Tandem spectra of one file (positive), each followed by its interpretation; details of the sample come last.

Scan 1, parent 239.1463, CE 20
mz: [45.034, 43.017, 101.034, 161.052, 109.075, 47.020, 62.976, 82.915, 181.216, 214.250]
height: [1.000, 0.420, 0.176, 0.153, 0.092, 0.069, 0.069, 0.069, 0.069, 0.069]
label: ["C2H5O+", "C2H3O+", null, null, null, null, null, null, null, null]
ID: Ion C10H23O6+, likely [M+H]+ of C10H22O6; structure open. Likely class: Organooxygen compounds. This scan alone may not settle the call. Elutes at 0.6 min.
Ranked candidates for C10H22O6 [M+H]+: pentaethylene glycol, OCCOCCOCCOCCOCCO (0.26); none of these (0.74)

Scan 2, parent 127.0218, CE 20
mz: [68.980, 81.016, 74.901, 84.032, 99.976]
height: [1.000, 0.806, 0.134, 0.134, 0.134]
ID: Reads as magnesium adduct ion (MgC4H7O3+). This scan alone may not settle the call. Elutes at 0.7 min.

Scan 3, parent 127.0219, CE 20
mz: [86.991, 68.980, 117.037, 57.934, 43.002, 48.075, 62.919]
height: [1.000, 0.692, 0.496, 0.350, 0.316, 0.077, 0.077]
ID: Reads as magnesium adduct ion (MgC4H7O3+). This scan alone may not settle the call. Elutes at 0.7 min.

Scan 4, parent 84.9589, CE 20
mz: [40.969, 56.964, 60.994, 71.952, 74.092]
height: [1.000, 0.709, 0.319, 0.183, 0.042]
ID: Precursor loses CO to 56.964, CO2 to 40.969. Elutes at 0.7 min.

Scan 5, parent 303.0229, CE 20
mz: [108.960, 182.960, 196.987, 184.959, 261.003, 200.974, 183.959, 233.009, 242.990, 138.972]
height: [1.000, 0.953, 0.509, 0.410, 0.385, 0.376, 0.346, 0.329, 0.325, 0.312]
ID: Likely inorganic or metal-containing ion. Elutes at 0.7 min.

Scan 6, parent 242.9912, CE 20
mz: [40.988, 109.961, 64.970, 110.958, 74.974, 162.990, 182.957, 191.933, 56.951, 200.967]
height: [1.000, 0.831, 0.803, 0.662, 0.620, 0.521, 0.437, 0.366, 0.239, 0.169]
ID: Likely inorganic or metal-containing ion. Elutes at 0.7 min.

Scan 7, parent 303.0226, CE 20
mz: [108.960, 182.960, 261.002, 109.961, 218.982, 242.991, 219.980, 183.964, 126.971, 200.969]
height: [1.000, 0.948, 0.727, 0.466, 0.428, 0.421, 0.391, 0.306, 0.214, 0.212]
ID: Likely inorganic or metal-containing ion. Elutes at 0.7 min.

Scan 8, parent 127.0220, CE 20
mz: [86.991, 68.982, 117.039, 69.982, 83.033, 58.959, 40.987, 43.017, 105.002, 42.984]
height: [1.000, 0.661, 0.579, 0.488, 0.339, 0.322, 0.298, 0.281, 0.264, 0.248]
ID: Reads as magnesium adduct ion (MgC4H7O3+). This scan alone may not settle the call. Elutes at 0.7 min.

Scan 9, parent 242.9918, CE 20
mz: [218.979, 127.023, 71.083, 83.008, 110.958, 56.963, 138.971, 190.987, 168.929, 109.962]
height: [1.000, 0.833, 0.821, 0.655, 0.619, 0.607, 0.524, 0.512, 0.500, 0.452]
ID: No confident match or formula. Elutes at 0.7 min.

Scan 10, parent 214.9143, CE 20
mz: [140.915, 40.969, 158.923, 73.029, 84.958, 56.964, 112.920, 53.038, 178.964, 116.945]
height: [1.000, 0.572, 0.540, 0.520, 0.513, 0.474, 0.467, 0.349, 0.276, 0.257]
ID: Likely inorganic or metal-containing ion. Elutes at 0.7 min.

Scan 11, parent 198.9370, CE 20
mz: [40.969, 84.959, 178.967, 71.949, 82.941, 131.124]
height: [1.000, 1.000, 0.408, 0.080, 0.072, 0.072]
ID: Likely inorganic or metal-containing ion. Elutes at 0.7 min.

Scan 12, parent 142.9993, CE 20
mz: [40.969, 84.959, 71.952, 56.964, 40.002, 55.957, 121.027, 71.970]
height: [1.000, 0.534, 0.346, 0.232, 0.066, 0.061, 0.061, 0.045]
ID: Likely inorganic or metal-containing ion. Elutes at 0.7 min.

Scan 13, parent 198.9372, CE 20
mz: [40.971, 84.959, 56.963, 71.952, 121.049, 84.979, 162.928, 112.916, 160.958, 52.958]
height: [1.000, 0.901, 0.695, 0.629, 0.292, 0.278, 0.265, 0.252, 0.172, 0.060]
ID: Likely inorganic or metal-containing ion. Elutes at 0.7 min.

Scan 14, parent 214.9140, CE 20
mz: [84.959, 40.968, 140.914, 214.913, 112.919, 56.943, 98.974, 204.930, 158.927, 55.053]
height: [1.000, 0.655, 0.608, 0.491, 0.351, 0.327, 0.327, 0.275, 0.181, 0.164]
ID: Likely inorganic or metal-containing ion. Elutes at 0.7 min.

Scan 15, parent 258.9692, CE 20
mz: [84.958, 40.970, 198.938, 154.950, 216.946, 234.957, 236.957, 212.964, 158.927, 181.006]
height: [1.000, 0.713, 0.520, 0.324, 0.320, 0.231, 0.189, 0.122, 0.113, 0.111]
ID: Likely inorganic or metal-containing ion. Elutes at 0.7 min.

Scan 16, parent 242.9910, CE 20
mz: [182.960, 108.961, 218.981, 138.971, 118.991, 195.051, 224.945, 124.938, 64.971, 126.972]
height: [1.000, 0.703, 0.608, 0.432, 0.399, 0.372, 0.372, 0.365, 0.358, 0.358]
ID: Likely inorganic or metal-containing ion. Elutes at 0.7 min.

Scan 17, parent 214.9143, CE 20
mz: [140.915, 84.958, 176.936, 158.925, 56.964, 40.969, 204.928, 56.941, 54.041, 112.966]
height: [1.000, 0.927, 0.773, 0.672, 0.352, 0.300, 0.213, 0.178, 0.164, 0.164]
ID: Likely inorganic or metal-containing ion. Elutes at 0.7 min.

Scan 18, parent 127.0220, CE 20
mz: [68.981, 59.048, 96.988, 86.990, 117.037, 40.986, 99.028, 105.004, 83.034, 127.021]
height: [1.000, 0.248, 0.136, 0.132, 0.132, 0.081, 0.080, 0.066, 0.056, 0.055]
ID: Reads as magnesium adduct ion (MgC4H7O3+). Elutes at 0.7 min.

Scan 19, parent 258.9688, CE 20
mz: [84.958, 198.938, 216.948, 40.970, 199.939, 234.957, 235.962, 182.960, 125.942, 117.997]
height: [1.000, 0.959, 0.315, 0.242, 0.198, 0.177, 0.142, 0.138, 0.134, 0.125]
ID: Likely inorganic or metal-containing ion. Elutes at 0.7 min.

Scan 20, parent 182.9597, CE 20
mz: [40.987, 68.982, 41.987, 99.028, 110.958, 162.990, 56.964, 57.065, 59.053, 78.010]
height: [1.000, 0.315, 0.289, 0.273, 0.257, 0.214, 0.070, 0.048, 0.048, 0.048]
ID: Likely inorganic or metal-containing ion. Elutes at 0.7 min.

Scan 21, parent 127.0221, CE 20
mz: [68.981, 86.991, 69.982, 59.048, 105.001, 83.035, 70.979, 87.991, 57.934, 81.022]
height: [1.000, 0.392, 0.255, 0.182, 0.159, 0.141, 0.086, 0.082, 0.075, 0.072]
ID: Reads as magnesium adduct ion (MgC4H7O3+). Elutes at 0.7 min.

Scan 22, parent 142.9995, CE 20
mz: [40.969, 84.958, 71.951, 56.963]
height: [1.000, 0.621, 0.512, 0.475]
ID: Likely inorganic or metal-containing ion. Elutes at 0.7 min.

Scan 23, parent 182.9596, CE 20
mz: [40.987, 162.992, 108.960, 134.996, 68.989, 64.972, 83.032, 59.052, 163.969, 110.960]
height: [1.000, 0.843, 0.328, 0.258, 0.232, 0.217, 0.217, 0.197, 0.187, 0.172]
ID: Precursor loses C2H2O3 to 108.960. Elutes at 0.7 min.

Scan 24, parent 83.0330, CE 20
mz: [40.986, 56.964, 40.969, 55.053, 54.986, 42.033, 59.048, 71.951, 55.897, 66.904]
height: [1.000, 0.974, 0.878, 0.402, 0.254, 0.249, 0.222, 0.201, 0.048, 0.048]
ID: Precursor loses C3H6 to 40.986. Elutes at 0.7 min.

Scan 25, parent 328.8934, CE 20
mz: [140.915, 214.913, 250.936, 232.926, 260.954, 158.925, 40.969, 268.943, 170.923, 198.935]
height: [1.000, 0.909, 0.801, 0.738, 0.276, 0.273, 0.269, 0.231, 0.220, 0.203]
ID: Likely inorganic or metal-containing ion. Elutes at 0.7 min.

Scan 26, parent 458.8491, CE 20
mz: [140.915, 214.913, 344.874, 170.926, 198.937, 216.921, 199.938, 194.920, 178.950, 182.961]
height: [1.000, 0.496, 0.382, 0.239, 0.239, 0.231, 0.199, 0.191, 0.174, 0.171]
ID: Likely inorganic or metal-containing ion. Elutes at 0.7 min.

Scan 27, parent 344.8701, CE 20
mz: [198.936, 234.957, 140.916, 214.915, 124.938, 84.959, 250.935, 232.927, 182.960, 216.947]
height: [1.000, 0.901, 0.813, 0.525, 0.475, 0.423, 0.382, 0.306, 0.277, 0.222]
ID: Likely inorganic or metal-containing ion. Elutes at 0.7 min.

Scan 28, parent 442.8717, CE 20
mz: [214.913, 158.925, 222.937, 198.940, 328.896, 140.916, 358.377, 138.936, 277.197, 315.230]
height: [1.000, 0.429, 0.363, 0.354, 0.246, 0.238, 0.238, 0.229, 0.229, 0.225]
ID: Likely inorganic or metal-containing ion. Elutes at 0.7 min.

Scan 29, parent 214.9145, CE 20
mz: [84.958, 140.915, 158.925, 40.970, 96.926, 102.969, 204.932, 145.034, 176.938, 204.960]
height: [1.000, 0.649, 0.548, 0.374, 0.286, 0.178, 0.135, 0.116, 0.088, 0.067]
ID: Likely inorganic or metal-containing ion. Elutes at 0.7 min.

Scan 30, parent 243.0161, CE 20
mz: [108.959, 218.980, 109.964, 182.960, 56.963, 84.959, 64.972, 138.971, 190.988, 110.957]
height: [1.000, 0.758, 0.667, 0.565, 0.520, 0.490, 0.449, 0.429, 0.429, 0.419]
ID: Likely inorganic or metal-containing ion. Elutes at 0.7 min.

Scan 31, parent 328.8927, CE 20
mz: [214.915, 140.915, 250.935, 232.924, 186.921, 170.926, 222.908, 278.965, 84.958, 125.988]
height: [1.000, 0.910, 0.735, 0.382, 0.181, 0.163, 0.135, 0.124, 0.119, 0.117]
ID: Likely inorganic or metal-containing ion. Elutes at 0.7 min.

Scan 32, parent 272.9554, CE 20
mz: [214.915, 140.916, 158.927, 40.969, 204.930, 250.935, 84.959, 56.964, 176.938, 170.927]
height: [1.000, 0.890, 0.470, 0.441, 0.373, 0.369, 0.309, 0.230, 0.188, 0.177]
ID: Likely inorganic or metal-containing ion. Elutes at 0.7 min.

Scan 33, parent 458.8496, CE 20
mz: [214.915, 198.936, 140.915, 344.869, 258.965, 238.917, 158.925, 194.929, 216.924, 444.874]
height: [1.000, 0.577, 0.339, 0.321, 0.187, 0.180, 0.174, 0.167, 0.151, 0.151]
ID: Likely inorganic or metal-containing ion. Elutes at 0.7 min.

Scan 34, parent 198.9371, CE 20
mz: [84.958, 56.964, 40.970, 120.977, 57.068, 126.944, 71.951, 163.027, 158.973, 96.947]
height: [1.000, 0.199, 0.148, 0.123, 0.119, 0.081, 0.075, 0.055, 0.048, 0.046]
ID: Likely inorganic or metal-containing ion. Elutes at 0.7 min.

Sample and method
Sample origin: Homo sapiens
Mass spectrometer: Bruker TIMS tof MS
Sample: extract: FASP filtrate; material: urine; sample source: Urine; factor: Metabolite peak Area; chromatography: Reversed phase; Bruker Intensity Solo 1.8 C18-2 (2.1 × 100 mm 1.8 μm 90 Å)
Title: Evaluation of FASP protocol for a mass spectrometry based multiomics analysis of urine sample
